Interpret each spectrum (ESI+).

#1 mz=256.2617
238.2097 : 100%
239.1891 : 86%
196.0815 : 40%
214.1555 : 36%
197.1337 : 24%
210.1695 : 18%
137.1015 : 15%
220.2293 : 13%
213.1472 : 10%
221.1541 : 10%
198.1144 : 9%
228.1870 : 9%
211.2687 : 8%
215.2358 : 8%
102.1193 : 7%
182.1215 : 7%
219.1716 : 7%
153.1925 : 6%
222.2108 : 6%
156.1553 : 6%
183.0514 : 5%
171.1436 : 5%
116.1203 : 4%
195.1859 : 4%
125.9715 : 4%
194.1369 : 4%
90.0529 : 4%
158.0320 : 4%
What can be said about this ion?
Ion formula probably C16H34NO+. Some main peaks are unassigned, so the spectrum may be mixed. RT 78.9 min.

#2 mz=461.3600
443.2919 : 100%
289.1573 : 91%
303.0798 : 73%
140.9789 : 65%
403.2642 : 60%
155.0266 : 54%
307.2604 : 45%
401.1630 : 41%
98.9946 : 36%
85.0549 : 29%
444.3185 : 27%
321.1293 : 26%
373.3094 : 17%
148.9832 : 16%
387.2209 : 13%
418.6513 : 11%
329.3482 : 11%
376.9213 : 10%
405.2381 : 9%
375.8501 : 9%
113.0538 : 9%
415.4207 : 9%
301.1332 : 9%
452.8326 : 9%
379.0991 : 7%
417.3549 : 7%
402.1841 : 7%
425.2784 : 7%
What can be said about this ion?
Ion formula probably C29H49O4+. This scan alone may not settle the call. Some main peaks are unassigned, so the spectrum may be mixed. RT 78.8 min.

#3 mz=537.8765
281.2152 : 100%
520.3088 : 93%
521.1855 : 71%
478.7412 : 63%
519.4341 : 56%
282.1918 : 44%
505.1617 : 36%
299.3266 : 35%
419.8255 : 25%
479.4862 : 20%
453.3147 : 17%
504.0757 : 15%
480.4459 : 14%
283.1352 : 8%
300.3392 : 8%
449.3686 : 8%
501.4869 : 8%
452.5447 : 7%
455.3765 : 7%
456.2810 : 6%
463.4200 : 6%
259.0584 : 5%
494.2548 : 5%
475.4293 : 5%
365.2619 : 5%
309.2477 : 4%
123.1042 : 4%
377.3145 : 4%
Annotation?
Likely inorganic or metal-containing ion. This scan alone may not settle the call. RT 78.9 min.

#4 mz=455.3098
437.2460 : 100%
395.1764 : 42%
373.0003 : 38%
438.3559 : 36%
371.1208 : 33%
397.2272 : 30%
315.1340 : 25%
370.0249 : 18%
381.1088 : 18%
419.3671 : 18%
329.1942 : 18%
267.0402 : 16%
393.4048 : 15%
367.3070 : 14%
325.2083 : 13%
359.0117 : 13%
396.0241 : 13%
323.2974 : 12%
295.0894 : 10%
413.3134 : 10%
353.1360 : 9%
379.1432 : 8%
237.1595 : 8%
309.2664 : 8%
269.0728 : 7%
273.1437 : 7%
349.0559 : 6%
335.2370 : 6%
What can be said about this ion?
Ion formula probably C27H44NaO4+. Another ion of the same compound would help confirm this. RT 79.5 min.

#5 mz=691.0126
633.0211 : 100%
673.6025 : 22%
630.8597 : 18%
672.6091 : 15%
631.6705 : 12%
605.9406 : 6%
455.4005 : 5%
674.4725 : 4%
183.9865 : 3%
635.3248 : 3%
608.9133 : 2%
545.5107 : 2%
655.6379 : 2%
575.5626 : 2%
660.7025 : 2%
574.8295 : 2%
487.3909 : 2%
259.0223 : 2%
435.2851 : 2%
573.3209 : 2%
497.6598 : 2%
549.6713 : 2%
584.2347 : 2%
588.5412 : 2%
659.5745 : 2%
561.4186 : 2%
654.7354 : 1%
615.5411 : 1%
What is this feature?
Likely inorganic or metal-containing ion. This scan alone may not settle the call. RT 79.2 min.

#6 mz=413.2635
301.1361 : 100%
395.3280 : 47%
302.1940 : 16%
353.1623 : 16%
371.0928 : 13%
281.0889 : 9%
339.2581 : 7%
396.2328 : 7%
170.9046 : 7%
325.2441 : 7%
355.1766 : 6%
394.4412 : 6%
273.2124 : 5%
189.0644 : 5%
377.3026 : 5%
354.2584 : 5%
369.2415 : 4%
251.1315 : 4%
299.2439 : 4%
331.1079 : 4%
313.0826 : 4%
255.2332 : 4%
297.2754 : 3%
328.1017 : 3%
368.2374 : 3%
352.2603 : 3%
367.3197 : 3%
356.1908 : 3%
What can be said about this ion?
Ion formula probably C24H38NaO4+. This scan alone may not settle the call. RT 79.5 min.

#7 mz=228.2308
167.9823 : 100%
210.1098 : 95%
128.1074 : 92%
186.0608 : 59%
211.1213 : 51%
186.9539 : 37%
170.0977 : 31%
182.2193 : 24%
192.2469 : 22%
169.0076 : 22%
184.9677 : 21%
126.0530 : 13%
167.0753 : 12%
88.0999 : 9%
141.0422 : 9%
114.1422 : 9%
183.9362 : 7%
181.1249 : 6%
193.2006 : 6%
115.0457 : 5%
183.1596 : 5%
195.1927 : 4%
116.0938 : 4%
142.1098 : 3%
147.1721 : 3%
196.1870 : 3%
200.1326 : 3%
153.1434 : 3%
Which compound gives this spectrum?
Ion formula probably C14H30NO+. Some main peaks are unassigned, so the spectrum may be mixed. RT 78.9 min.

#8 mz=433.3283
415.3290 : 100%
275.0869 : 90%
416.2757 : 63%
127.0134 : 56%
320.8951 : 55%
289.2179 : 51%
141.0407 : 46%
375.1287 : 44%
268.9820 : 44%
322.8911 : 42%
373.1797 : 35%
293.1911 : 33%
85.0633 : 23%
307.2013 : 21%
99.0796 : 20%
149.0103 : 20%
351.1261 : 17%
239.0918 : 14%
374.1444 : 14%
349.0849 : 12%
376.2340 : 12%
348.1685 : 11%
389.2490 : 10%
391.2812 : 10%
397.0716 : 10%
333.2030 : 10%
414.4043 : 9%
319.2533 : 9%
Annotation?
Ion formula probably C27H45O4+. Some main peaks are unassigned, so the spectrum may be mixed. RT 79.5 min.

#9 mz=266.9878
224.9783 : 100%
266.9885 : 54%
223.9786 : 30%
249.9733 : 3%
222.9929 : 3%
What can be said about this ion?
Likely inorganic or metal-containing ion. RT 79.1 min.

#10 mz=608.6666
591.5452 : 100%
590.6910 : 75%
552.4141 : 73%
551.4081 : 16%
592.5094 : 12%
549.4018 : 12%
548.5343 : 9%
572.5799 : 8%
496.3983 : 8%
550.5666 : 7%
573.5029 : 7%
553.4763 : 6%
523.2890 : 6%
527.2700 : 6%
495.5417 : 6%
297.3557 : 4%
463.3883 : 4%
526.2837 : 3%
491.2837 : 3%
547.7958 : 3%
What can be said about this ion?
Ion formula probably C41H86NO+. This scan alone may not settle the call. RT 79.6 min.

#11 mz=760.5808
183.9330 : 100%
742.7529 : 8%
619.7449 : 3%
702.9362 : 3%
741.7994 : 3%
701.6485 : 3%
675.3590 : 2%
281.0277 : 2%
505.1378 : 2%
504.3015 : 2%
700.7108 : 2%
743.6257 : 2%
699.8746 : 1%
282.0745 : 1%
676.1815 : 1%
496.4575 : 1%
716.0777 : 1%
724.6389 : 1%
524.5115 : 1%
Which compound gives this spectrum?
Ion formula probably C42H83NO8P+. Some main peaks are unassigned, so the spectrum may be mixed. RT 79.4 min.

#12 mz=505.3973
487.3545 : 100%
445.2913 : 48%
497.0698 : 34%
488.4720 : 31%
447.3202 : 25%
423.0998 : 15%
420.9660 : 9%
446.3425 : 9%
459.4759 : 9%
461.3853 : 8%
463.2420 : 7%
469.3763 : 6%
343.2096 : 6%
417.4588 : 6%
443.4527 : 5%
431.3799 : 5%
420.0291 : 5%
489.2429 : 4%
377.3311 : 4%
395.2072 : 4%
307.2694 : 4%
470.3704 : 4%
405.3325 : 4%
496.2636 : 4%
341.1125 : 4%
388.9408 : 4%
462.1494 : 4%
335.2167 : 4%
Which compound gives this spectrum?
Ion formula probably C30H53N2O4+. This scan alone may not settle the call. RT 79.4 min.

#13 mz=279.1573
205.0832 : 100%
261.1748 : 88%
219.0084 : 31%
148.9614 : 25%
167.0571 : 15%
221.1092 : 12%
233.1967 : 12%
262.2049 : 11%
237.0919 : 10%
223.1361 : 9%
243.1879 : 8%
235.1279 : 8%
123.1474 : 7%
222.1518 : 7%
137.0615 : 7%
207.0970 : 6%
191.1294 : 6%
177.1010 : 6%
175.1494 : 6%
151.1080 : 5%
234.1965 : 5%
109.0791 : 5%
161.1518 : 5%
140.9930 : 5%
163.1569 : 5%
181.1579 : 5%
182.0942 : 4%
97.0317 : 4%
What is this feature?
Ion formula probably C16H23O4+. Some main peaks are unassigned, so the spectrum may be mixed. RT 78.7 min.

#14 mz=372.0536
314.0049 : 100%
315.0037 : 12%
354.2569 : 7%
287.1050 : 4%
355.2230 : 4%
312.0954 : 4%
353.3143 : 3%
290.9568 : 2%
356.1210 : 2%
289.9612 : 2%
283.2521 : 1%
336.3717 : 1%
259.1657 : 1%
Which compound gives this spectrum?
Likely inorganic or metal-containing ion. This scan alone may not settle the call. RT 78.7 min.

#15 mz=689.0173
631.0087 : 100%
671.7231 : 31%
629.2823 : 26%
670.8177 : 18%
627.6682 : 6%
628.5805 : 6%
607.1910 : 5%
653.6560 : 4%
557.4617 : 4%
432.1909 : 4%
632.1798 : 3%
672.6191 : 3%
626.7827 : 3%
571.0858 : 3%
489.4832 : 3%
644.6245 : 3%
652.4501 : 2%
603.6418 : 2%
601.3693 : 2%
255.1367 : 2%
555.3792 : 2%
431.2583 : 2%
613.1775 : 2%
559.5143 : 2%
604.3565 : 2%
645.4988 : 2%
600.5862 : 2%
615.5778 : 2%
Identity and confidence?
Likely inorganic or metal-containing ion. This scan alone may not settle the call. RT 79.0 min.

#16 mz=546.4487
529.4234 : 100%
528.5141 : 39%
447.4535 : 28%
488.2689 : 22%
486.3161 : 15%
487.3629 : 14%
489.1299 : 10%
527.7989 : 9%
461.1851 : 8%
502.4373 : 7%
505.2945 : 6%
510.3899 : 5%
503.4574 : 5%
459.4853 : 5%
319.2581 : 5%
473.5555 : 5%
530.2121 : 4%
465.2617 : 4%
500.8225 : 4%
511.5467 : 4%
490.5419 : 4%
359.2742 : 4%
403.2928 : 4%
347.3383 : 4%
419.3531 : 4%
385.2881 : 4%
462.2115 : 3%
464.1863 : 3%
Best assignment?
Ion formula probably C34H60NO4+. RT 79.3 min.
Peaks: m/z 447.4535 C31H59O+ loss of C3HNO3; m/z 529.4234 C34H57O4+ loss of NH3

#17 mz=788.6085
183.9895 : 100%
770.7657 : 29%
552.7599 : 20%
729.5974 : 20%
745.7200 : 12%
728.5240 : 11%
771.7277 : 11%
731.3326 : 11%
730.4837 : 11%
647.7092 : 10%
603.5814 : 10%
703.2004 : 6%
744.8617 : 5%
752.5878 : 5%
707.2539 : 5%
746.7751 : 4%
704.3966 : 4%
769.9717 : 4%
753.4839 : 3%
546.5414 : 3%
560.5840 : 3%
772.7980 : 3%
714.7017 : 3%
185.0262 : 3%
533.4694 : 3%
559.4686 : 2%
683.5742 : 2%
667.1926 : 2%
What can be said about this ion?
Ion formula probably C44H87NO8P+. This scan alone may not settle the call. Some main peaks are unassigned, so the spectrum may be mixed. RT 78.9 min.

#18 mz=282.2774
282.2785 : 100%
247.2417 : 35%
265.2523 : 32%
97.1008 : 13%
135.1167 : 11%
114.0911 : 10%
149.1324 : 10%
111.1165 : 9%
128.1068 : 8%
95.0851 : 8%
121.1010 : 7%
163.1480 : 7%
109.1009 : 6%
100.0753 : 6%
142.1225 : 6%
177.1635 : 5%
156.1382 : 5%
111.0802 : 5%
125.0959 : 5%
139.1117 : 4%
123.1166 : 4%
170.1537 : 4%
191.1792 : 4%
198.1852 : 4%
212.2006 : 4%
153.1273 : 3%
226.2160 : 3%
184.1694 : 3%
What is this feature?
A weak lead: FA 18:1 amide, C18H35NO, [M+H]+. RT 79.0 min.
Peaks: m/z 95.0851 C7H11+; m/z 97.1008 C7H13+; m/z 100.0753 C5H10NO+; m/z 109.1009 C8H13+; m/z 111.0802 C7H11O+; m/z 111.1165 C8H15+; m/z 114.0911 C6H12NO+; m/z 121.1010 C9H13+; m/z 123.1166 C9H15+; m/z 125.0959 C8H13O+; m/z 128.1068 C7H14NO+; m/z 135.1167 C10H15+; m/z 139.1117 C9H15O+; m/z 142.1225 C8H16NO+; m/z 149.1324 C11H17+; m/z 153.1273 C10H17O+; m/z 156.1382 C9H18NO+; m/z 170.1537 C10H20NO+; m/z 184.1694 C11H22NO+ loss of C7H14; m/z 198.1852 C12H24NO+ loss of C6H12; m/z 212.2006 C13H26NO+ loss of C5H10; m/z 226.2160 C14H28NO+ loss of C4H8; m/z 247.2417 C18H31+ loss of H2O + NH3; m/z 265.2523 C18H33O+ loss of NH3; m/z 282.2785 precursor

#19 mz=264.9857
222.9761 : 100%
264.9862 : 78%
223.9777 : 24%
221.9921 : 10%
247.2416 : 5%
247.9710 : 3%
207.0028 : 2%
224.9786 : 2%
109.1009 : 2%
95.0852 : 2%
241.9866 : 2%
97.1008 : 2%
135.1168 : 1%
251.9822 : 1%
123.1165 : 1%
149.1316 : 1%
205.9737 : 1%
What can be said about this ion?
Neutral losses: C2H2O to 222.9761. Formula candidates: C4H11O9P2+ (31% of fragment height). RT 79.1 min.

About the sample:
Organism or sample type: Homo sapiens
MS platform: LTQ Orbitrap Velos
Preparation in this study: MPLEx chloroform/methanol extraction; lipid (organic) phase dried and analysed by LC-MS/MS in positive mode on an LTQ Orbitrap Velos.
Time: 3 hours
Treatment: MERS-CoV delta16 mutant infection
Material: Calu-3 2B4 cells
Method: lipidomics, positive mode
Project: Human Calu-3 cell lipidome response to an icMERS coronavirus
